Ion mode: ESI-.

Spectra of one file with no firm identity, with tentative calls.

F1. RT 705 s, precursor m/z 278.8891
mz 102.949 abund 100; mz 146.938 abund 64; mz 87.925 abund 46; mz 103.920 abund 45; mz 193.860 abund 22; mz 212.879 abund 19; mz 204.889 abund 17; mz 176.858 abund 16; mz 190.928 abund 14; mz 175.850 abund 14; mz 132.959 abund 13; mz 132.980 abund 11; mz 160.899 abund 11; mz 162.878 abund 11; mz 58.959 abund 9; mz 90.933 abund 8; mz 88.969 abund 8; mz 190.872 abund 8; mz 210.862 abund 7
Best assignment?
Reads as inorganic or metal-containing ion. Estimated probability 0.65.

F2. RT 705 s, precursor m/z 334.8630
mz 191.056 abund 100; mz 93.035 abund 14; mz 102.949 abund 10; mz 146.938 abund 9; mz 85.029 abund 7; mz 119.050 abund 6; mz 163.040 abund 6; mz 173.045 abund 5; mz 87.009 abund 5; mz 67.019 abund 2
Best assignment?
Small ions: 119.050 C8H7O-, 93.035 C6H5O-, 85.029 C4H5O2-.

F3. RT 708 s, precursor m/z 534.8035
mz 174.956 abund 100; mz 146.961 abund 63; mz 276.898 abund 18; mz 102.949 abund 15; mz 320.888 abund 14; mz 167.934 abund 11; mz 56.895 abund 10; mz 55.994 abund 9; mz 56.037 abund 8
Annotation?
Reads as inorganic or metal-containing ion. Estimated probability 0.80.

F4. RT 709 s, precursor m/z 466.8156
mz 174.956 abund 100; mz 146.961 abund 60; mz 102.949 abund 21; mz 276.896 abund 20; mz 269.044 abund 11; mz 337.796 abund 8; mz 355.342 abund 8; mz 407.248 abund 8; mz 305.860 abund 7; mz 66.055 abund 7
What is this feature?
Reads as inorganic or metal-containing ion. Estimated probability 0.80.

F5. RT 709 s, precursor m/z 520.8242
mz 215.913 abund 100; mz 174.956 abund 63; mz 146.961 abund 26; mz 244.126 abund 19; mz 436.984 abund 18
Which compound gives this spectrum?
Reads as inorganic or metal-containing ion. Estimated probability 0.65.

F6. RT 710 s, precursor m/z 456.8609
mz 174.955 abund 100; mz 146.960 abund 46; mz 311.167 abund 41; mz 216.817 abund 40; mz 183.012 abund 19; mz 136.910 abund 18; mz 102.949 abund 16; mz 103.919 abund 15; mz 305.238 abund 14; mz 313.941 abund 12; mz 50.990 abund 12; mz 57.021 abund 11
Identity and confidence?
Reads as inorganic or metal-containing ion. Estimated probability 0.65.

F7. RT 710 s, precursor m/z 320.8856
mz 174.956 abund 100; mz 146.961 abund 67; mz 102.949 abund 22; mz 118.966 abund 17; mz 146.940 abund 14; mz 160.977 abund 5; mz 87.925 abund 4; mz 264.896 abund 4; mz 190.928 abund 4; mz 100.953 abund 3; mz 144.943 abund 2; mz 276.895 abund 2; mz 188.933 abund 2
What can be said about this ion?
Reads as inorganic or metal-containing ion. Estimated probability 0.80.

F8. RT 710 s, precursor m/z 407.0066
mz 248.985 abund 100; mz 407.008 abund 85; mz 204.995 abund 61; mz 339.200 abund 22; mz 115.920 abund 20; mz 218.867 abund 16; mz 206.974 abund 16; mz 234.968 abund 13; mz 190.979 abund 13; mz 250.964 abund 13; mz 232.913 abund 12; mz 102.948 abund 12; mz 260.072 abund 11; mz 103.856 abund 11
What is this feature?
Reads as inorganic or metal-containing ion. Estimated probability 0.65.
